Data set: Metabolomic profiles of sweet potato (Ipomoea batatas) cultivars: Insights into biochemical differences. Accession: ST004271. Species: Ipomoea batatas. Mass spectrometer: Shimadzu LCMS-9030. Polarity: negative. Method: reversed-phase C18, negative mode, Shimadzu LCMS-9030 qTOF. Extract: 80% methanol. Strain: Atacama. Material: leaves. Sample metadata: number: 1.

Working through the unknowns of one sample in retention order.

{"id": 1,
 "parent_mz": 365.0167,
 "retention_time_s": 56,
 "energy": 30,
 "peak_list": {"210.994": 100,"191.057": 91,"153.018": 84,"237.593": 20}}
Composition C12H13O11S-; not identified further. This scan alone may not settle the call.

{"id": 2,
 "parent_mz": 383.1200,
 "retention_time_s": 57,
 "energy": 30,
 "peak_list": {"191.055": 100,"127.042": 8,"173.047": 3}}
Composition C14H23O12-; not identified further.
Fragment ions: 191.055 = C7H11O6-

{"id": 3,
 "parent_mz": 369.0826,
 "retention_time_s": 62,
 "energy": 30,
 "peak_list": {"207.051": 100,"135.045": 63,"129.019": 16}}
Ion C16H17O10-, likely [M-H]- of C16H18O10; structure open.
Fragment ions: 129.019 = C5H5O4- | 135.045 = C8H7O2- | 207.051 = C7H11O7-
Ranked candidates for C16H18O10 [M-H]-: O=C(C=Cc1ccc(O)c(O)c1)OC1CC(O)(C(=O)O)C(O)C(O)C1O, p=0.21 | O=C(C=Cc1ccc(O)c(O)c1)OC1C(O)C(O)CC(O)(C(=O)O)C1O (in silico), p=0.09 | other, p=0.70

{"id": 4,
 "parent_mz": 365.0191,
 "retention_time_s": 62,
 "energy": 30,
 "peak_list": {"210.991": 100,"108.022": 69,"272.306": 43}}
Ion C12H13O11S-, likely [M-H]- of C12H14O11S; structure open. This scan alone may not settle the call.
Fragment ions: 108.022 = C6H4O2-• | 210.991 = C5H7O7S-

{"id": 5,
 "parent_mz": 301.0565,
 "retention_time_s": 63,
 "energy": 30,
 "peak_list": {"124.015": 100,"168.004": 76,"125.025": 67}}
Ion formula probably C12H13O9-. This scan alone may not settle the call. Some main peaks are unassigned, so the spectrum may be mixed.

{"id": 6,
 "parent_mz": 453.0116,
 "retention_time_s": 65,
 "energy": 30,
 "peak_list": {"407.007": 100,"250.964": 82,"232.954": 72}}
Likely inorganic or metal-containing ion.

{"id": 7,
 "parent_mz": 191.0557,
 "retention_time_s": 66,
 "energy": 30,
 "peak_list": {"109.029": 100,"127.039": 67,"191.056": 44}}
Ion C7H11O6-, likely [M+HCOO]- of C6H10O4; structure open.
Fragment ions: 109.029 = C6H5O2- | 127.039 = C6H7O3- | 191.056 = precursor
Ranked candidates for C6H10O4 [M+HCOO]-: Conduritol, OC1C=CC(O)C(O)C1O, p=0.37 | other, p=0.63

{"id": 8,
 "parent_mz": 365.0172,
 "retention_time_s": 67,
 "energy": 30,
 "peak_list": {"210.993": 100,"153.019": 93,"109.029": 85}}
Composition C12H13O11S-; not identified further. This scan alone may not settle the call.
Fragment ions: 109.029 = C6H5O2- | 153.019 = C7H5O4-

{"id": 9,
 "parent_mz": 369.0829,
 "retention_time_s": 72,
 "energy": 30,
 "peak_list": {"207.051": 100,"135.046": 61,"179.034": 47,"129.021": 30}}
Ion C16H17O10-, likely [M-H]- of C16H18O10; structure open.
Fragment ions: 135.046 = C8H7O2- | 179.034 = C9H7O4- | 207.051 = C7H11O7-
Ranked candidates for C16H18O10 [M-H]-: O=C(C=Cc1ccc(O)c(O)c1)OC1CC(O)(C(=O)O)C(O)C(O)C1O, p=0.21 | O=C(C=Cc1ccc(O)c(O)c1)OC1C(O)C(O)CC(O)(C(=O)O)C1O (in silico), p=0.09 | other, p=0.70

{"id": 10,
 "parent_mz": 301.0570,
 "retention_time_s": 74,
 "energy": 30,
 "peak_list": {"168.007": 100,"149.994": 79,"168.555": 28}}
Composition C12H13O9-; not identified further. This scan alone may not settle the call. Some main peaks are unassigned, so the spectrum may be mixed.

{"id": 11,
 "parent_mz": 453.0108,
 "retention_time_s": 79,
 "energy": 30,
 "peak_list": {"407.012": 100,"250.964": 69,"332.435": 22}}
Likely inorganic or metal-containing ion. This scan alone may not settle the call.

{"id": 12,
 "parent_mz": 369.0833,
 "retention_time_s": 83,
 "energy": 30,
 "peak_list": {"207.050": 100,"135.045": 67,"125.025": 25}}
[M-H]- of C16H18O10; a weak lead is O=C(C=Cc1ccc(O)c(O)c1)OC1CC(O)(C(=O)O)C(O)C(O)C1O or something close to it.
Fragment ions: 125.025 = C6H5O3- | 135.045 = C8H7O2- | 207.050 = C7H11O7-
Ranked candidates for C16H18O10 [M-H]-: O=C(C=Cc1ccc(O)c(O)c1)OC1CC(O)(C(=O)O)C(O)C(O)C1O, p=0.38 | O=C(C=Cc1ccc(O)c(O)c1)OC1(O)CC(O)(C(=O)O)CC(O)C1O, p=0.04 | O=C(C=Cc1ccc(O)c(O)c1)OC1C(C(=O)O)OC(CO)C(O)C1O, p=0.04 | other, p=0.54

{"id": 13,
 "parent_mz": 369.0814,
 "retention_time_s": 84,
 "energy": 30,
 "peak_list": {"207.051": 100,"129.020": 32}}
Ion C16H17O10-, likely [M-H]- of C16H18O10; structure open.
Fragment ions: 129.020 = C5H5O4- | 207.051 = C7H11O7-
Ranked candidates for C16H18O10 [M-H]-: O=C(C=Cc1ccc(O)c(O)c1)OC1CC(O)(C(=O)O)C(O)C(O)C1O, p=0.13 | O=C(C=Cc1ccc(O)c(O)c1)OC1C(O)C(O)CC(O)(C(=O)O)C1O (in silico), p=0.06 | other, p=0.81

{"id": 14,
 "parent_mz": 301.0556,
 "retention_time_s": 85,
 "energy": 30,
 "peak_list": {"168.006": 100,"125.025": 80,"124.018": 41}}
Ion C12H13O9-, likely [M-H]- of C12H14O9; structure open. This scan alone may not settle the call.
Fragment ions: 125.025 = C6H5O3- | 168.006 = C7H4O5-•

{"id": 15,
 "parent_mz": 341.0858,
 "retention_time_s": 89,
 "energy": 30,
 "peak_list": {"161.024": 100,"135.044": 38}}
Ion C15H17O9-, likely [M-H]- of C15H18O9; structure open. Class: Cinnamic acids and derivatives.
Fragment ions: 161.024 = C9H5O3-
Ranked candidates for C15H18O9 [M-H]-: Caffeic acid hexoside, O=C(C=Cc1ccc(O)c(O)c1)OC1OC(CO)C(O)C(O)C1O, p=0.11 | O=CC(OC(=O)C=Cc1ccc(O)c(O)c1)C(O)C(O)C(O)CO, p=0.04 | other, p=0.85
